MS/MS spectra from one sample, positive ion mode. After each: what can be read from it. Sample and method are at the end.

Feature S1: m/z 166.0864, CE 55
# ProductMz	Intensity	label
57.9356	3
79.0550	8	C6H7+ loss of C3H5NO2
83.0611	4
103.0548	9	C8H7+ loss of CH5NO2
105.0704	100	C8H9+ loss of CH3NO2
106.0737	3
115.9644	10
116.9724	16
120.0811	29	C8H10N+ loss of CH2O2
124.0871	8
What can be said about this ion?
C9H12NO2+; most likely C9H11NO2 as [M+H]+. No structure assigned. It comes off at 746 s.

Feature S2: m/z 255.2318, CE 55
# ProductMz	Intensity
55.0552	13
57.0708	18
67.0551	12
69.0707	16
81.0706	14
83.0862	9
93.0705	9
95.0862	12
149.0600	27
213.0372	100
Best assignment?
Ion formula C16H31O2+; adduct and structure open. This scan alone may not settle the call. Much of the strong signal is not assigned to this ion. It comes off at 738 s.

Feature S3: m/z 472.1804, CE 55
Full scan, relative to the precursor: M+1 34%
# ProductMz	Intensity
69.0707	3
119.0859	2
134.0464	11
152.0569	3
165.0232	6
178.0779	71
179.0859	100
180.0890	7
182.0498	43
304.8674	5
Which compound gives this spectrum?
Low-mass fragments fit 134.0464 C5H4N5+. Candidate ion formulas, none certain: C26H26N5O2S+ (85% of fragment height). It comes off at 748 s.

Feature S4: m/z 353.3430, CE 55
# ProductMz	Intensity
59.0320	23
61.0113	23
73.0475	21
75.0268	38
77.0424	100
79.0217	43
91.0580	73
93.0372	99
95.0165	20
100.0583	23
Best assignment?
No annotation. It comes off at 739 s.

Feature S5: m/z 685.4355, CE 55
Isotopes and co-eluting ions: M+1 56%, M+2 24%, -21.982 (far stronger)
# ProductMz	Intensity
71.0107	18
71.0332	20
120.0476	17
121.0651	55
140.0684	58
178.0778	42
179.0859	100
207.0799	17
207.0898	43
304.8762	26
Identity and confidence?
Best ion formula, uncertain: C42H63NaO4P+. This ion alone may not settle the call. It comes off at 744 s.

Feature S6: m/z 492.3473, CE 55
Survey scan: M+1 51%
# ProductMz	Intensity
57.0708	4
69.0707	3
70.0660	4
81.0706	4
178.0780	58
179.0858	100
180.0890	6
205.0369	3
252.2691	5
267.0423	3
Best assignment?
Candidate ion formulas, none certain: C32H46NO3+ (63% of fragment height). Assuming C32H46NO3+: fragment formulas: 252.2691 C17H34N+, 179.0858 C14H11+. It comes off at 745 s.

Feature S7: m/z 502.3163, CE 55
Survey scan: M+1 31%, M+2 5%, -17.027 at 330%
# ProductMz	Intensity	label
57.0708	16	C4H9+
79.0550	12	C6H7+
81.0706	11	C6H9+
91.0549	50	C7H7+
111.0810	14	C7H11O+
127.0758	14	C7H11O2+
133.1015	80	C10H13+
149.0963	39	C10H13O+
178.0779	36	C14H10+•
179.0858	100	C14H11+
Annotation?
Tentatively CCCc1ccc(C2OC(C(O)CO)C3OC(c4ccc(CCC)cc4)OC(CCC)C3O2)cc1 (C29H40O6, [M+NH4]+). It comes off at 752 s.
Candidates for C29H40O6 [M+NH4]+, with the chance of each: CCCc1ccc(C2OC(C(O)CO)C3OC(c4ccc(CCC)cc4)OC(CCC)C3O2)cc1: 0.59; other: 0.41

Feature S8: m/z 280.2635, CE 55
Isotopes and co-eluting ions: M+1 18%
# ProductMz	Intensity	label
55.0551	66	C4H7+
67.0550	66	C5H7+
69.0707	82	C5H9+
81.0706	100	C6H9+ loss of C12H25NO
83.0862	54	C6H11+ loss of C12H23NO
93.0706	29	C7H9+ loss of C11H25NO
95.0861	99	C7H11+ loss of C11H23NO
97.1017	33	C7H13+ loss of C11H21NO
107.0859	31	C8H11+ loss of C10H23NO
109.1016	47	C8H13+ loss of C10H21NO
What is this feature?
A weak lead: FA 18:2 amide, C18H33NO, [M+H]+. It comes off at 752 s.

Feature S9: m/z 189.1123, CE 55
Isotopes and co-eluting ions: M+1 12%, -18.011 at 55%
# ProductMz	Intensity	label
57.0344	59	C3H5O+ loss of C6H12O3
57.0707	96	C4H9+ loss of C5H8O4
79.0550	49	C6H7+ loss of C3H10O4
81.0706	76	C6H9+ loss of C3H8O4
91.0549	67	C7H7+ loss of C2H10O4
95.0861	43	C7H11+ loss of C2H6O4
105.0705	75	C8H9+ loss of CH8O4
119.0860	70
127.0757	66	C7H11O2+ loss of C2H6O2
133.0651	100
Annotation?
C9H17O4+; most likely C9H16O4 as [M+H]+. No structure assigned. It comes off at 744 s.

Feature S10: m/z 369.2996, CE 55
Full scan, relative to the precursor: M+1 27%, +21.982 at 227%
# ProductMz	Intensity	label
55.0551	26	C4H7+
57.0708	100	C4H9+
67.0551	50	C5H7+
69.0707	24	C5H9+
71.0863	33	C5H11+
81.0706	53	C6H9+
83.0862	24	C6H11+
95.0861	62	C7H11+
178.0781	37
179.0860	99
What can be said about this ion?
Best ion formula, uncertain: C22H41O4+. It comes off at 751 s.

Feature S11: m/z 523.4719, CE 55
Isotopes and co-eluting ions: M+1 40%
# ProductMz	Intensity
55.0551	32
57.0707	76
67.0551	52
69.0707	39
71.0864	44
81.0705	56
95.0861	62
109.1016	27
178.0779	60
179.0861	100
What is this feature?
Low-mass fragments fit 109.1016 C8H13+, 95.0861 C7H11+, 81.0705 C6H9+. It comes off at 740 s.

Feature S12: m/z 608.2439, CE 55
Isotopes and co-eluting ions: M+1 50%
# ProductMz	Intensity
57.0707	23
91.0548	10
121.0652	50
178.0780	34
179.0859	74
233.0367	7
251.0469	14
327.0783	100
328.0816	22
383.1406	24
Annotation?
Low-mass fragments fit 121.0652 C8H9O+, 91.0548 C7H7+. It comes off at 747 s.

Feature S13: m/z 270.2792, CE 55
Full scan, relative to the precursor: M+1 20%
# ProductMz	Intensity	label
55.0551	91	C4H7+
57.0708	85	C4H9+
67.0551	71	C5H7+
69.0706	80	C5H9+
70.0659	79	C4H8N+
81.0706	100	C6H9+ loss of C11H27NO
83.0862	50	C6H11+ loss of C11H25NO
95.0862	83	C7H11+ loss of C10H25NO
202.2234	49
252.2690	98	C17H34N+ loss of H2O
Annotation?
C17H36NO+; most likely C17H35NO as [M+H]+. No structure assigned. It comes off at 741 s.
Candidates for C17H35NO [M+H]+, with the chance of each: 1-deoxymethyl-3-dehydrosphinganine, CCCCCCCCCCCCCCCC(=O)CN: 0.30; 2-aminoheptadec-3-en-1-ol, CCCCCCCCCCCCCC=CC(N)CO: 0.04; other: 0.66

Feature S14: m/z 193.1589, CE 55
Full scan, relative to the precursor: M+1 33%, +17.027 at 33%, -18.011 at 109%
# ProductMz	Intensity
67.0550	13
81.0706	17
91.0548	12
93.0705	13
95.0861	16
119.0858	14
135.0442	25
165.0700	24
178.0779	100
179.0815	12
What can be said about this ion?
C13H21O+; most likely C13H20O as [M+H]+. No structure assigned. Much of the strong signal is not assigned to this ion. It comes off at 751 s.

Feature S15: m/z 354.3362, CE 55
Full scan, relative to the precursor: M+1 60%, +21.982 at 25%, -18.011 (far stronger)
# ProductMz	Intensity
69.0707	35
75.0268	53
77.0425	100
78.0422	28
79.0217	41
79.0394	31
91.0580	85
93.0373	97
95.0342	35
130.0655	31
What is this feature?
Low-mass fragments fit 130.0655 C9H8N+, 79.0394 C2H7O3+. Possible markers: 130.0655 (indole methylene). It comes off at 738 s.

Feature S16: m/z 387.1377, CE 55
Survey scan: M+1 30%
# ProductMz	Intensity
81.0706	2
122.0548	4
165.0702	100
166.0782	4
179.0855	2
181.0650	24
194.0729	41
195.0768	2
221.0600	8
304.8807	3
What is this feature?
Candidate ion formulas, none certain: C20H23N2O4S+ (74% of fragment height); C28H19O2+ (65% of fragment height). Top candidate: [M+H]+ of C20H22N2O4S. It comes off at 738 s.

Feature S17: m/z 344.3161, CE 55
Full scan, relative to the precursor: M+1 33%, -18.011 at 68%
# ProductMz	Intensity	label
57.0708	22	C4H9+
60.0453	41	C2H6NO+
67.0551	17	C5H7+
70.0659	48	C4H8N+
81.0707	23	C6H9+
88.0763	72	C4H10NO+
95.0862	25	C7H11+
106.0868	100	C4H12NO2+
139.0029	25
179.0858	21
Annotation?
C20H42NO3+; most likely C20H41NO3 as [M+H]+. No structure assigned. It comes off at 737 s.
Candidates for C20H41NO3 [M+H]+, with the chance of each: N,N-bis(2-hydroxyethyl)hexadecanamide, CCCCCCCCCCCCCCCC(=O)N(CCO)CCO: 0.48; other: 0.52

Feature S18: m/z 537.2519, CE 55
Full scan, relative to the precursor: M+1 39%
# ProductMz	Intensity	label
178.0782	40	C14H10+•
179.0863	71	C14H11+
180.0894	30
282.2794	100
404.1997	41
405.2078	77
419.2233	92
463.2128	40
478.2371	58	C30H30N4O2+•
537.2493	29	C32H33N4O4+ (precursor)
Best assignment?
Best ion formula, uncertain: C32H33N4O4+. It comes off at 741 s.
Candidates for C32H32N4O4 [M+H]+, with the chance of each: CCC1=C(C)C2=CC3=NC(=CC4=NC(=CC5=NC(=CC1=N2)C(C)=C5)C(C)=C4CCC(=O)O)C(CCC(=O)O)=C3C: 0.08; C=Cc1c(C)c2cc3nc(cc4[nH]c(cc5nc(cc1[nH]2)C(C)=C5CC)c(C)c4C(=O)O)C(CCC(=O)O)=C3C: 0.03; CC1=C(C)C2=NC1=CC1=NC(=CC3=NC(=CC4=NC(=C2)C(C)=C4C)C(C)=C3CCC(=O)O)C(CCC(=O)O)=C1C (in silico): 0.03; other: 0.86

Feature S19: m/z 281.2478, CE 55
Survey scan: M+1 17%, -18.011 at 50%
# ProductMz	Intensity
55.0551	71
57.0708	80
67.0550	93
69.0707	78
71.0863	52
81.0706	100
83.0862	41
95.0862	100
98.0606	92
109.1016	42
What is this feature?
Low-mass fragments fit 109.1016 C8H13+, 95.0862 C7H11+, 83.0862 C6H11+, 81.0706 C6H9+, 71.0863 C5H11+, 69.0707 C5H9+. It comes off at 737 s.

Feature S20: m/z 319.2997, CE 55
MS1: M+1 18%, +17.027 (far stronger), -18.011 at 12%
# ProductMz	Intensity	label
55.0551	15	C4H7+
67.0550	88	C5H7+
69.0707	15	C5H9+
79.0549	20	C6H7+
81.0706	100	C6H9+
91.0548	15	C7H7+
93.0705	20	C7H9+
95.0861	94	C7H11+
107.0859	11	C8H11+
109.1017	35	C8H13+
Which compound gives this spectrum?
C22H39O+; most likely C22H40O2 as [M+H-H2O]+. No structure assigned. Class: Fatty Acyls. It comes off at 745 s.

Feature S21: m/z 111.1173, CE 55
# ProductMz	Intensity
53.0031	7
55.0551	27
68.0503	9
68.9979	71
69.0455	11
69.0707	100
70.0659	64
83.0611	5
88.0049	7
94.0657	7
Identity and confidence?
Mass differences fit C3H6 to 69.0707. Low-mass fragments fit 69.0707 C5H9+. The spectrum may be mixed. It comes off at 743 s.

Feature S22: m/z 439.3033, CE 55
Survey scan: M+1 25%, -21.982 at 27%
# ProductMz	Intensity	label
81.0706	37	C6H9+
93.0705	54	C7H9+
95.0861	100	C7H11+
105.0704	44	C8H9+
107.0860	60	C8H11+
119.0859	62	C9H11+
121.1016	42	C9H13+
133.1015	40	C10H13+
139.1119	31	C9H15O+
159.1170	36	C12H15+
Best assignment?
C23H44NaO6+; most likely C23H44O6 as [M+Na]+. No structure assigned. This ion alone may not settle the call. It comes off at 751 s.

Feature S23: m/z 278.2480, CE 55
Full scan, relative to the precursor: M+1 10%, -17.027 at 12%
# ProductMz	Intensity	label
55.0551	54	C4H7+
57.0707	49	C4H9+
67.0550	68	C5H7+
69.0707	56	C5H9+
81.0706	91	C6H9+ loss of C12H23NO
95.0496	35	C6H7O+ loss of C12H25N
95.0861	97	C7H11+ loss of C11H21NO
98.0606	100	C5H8NO+ loss of C13H24
109.1015	34	C8H13+ loss of C10H19NO
149.0236	41
Best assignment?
Best ion formula, uncertain: C18H32NO+. It comes off at 741 s.

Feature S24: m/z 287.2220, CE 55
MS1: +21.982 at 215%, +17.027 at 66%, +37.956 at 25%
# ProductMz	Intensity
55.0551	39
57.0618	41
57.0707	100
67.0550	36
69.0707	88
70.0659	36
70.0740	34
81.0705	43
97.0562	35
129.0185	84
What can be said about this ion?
Low-mass fragments fit 81.0705 C6H9+, 70.0659 C4H8N+, 69.0707 C5H9+, 67.0550 C5H7+. Possible markers: 70.0659 (proline immonium). It comes off at 747 s.

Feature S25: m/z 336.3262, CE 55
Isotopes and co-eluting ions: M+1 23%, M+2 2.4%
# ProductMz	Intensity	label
55.0551	79	C4H7+
57.0707	26	C4H9+
67.0551	60	C5H7+
69.0706	80	C5H9+
81.0706	100	C6H9+
83.0862	52	C6H11+
93.0705	33	C7H9+
95.0861	82	C7H11+
97.1017	26	C7H13+
109.1017	41	C8H13+
What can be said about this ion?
A weak lead: FA 22:2 amide, C22H41NO, [M+H]+. It comes off at 745 s.

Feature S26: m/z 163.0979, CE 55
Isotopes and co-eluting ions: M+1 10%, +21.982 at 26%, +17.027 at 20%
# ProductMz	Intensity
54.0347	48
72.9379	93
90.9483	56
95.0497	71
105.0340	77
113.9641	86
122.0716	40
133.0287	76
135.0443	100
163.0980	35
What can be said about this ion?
Ion formula C8H11N4+; adduct and structure open. Much of the strong signal is not assigned to this ion. It comes off at 752 s.

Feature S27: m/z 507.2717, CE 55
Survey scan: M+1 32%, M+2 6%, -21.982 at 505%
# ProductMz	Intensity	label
69.0706	10	C5H9+
91.0548	8	C7H7+
133.1014	15	C10H13+
178.0779	55	C14H10+•
179.0861	100	C14H11+
180.0892	15
202.2315	46
304.8628	15
304.8842	8
507.2730	31	C29H40NaO6+ (precursor)
What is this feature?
Tentatively CCCc1ccc(C2OC(C(O)CO)C3OC(c4ccc(CCC)cc4)OC(CCC)C3O2)cc1 (C29H40O6, [M+Na]+). This ion alone may not settle the call. It comes off at 752 s.

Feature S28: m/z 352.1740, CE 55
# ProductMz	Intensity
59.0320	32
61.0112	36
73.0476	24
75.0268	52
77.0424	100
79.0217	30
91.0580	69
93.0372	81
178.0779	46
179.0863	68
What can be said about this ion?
Not annotated. The spectrum may be mixed. It comes off at 739 s.

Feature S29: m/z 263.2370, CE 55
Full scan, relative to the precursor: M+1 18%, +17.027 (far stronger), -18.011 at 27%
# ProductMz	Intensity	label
67.0550	79	C5H7+ loss of C13H24O
79.0549	22	C6H7+ loss of C12H24O
81.0706	100	C6H9+ loss of C12H22O
91.0549	20	C7H7+ loss of C11H24O
93.0705	26	C7H9+ loss of C11H22O
95.0861	80	C7H11+ loss of C11H20O
105.0704	16	C8H9+ loss of C10H22O
109.1017	35	C8H13+ loss of C10H18O
119.0860	14	C9H11+ loss of C9H20O
133.1015	14	C10H13+ loss of C8H18O
Which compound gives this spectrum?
Ion formula C18H31O+; adduct and structure open. Class: Fatty Acyls. It comes off at 748 s.

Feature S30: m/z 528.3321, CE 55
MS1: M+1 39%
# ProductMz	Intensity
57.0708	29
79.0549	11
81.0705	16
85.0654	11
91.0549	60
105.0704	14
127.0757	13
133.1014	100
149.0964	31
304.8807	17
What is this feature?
Candidate ion formulas, none certain: C31H46NO6+ (74% of fragment height). Assuming C31H46NO6+: fragment formulas: 149.0964 C10H13O+, 133.1014 C10H13+, 127.0757 C7H11O2+, 105.0704 C8H9+, 91.0549 C7H7+, 85.0654 C5H9O+, 81.0705 C6H9+, 79.0549 C6H7+, 57.0708 C4H9+. It comes off at 743 s.

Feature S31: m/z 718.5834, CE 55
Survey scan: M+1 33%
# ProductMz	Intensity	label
60.0452	67	C2H6NO+
67.0550	58	C5H7+
69.0707	59	C5H9+
70.0659	41	C4H8N+
81.0706	73	C6H9+
83.0862	52	C6H11+
95.0861	75	C7H11+
240.2688	50	C16H34N+
252.2687	100	C17H34N+
270.2791	89
Best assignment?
A weak lead: HexCer 34:0;O3, C40H79NO9, [M+H]+. It comes off at 739 s.

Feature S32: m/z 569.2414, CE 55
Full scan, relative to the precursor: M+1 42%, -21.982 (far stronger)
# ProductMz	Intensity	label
81.0706	19	C6H9+
84.0814	19	C5H10N+
85.0767	17	C4H9N2+
102.0920	46	C5H12NO+
178.0778	67	C14H10+•
179.0860	100	C14H11+
180.0893	14
240.9834	16
254.9629	21
311.2948	30
Best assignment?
C35H34N2NaO4+; most likely C35H34N2O4 as [M+Na]+. No structure assigned. This ion alone may not settle the call. It comes off at 745 s.

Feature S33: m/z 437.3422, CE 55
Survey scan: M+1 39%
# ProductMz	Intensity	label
95.0860	100	C7H11+
107.0860	66	C8H11+
119.0861	79	C9H11+
121.1018	67	C9H13+
145.1013	54	C11H13+
178.0778	70	C14H10+•
179.0859	83	C14H11+
205.2130	65
205.2232	60
304.8764	68
Annotation?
Best ion formula, uncertain: C30H45O2+. It comes off at 737 s.

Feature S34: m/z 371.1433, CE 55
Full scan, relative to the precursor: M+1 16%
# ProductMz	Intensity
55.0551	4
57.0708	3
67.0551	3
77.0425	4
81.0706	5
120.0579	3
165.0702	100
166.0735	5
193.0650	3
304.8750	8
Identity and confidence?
Candidate ion formulas, none certain: C28H19O+ (54% of fragment height); C20H23N2O3S+ (66% of fragment height). It comes off at 741 s.

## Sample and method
Species: Bacteroides thetaiotaomicron
Acquired on: Thermo Q-Exactive HF
Treatment: 13C-labelled inulin tracer
Time: 24 h
Method: Fmoc-derivatization-LC-HRMS
Strain: ATCC 29148
Material: microbial cells
Dataset: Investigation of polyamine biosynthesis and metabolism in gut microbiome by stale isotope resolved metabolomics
